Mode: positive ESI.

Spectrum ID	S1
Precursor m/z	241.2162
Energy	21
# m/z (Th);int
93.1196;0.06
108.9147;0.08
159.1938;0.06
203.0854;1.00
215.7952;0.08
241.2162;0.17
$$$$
Ion formula probably C15H29O2+. Much of the strong signal is not assigned to this ion. The spectrum may be mixed. Retention 23.9 min.

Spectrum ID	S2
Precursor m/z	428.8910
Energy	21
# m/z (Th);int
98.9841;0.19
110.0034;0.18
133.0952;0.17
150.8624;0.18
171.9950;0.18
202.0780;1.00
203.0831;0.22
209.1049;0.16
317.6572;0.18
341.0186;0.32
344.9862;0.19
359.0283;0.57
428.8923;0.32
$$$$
Composition C9H16Cl6O4P+; not identified further. A better scan would help confirm this. Much of the strong signal is not assigned to this ion. The spectrum may be mixed. Retention 24.1 min.

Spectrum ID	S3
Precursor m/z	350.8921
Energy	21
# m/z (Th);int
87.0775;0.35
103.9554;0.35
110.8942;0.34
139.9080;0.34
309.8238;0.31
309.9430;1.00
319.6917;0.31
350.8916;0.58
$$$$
Reads as inorganic or metal-containing ion. The spectrum may be mixed. Retention 24.1 min.

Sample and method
Organism: Homo sapiens; human cytomegalovirus
Acquired on: Thermo Orbitrap Exploris 240
Method: positive mode, reversed phase C18
Time: 72 hours post infection
Treatment: HCMV infection with vehicle (water)
Material: cultured primary fibroblast cells
Strain: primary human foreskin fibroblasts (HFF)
Sample metadata: dna synthesis inhibtor: H20 Time
Project: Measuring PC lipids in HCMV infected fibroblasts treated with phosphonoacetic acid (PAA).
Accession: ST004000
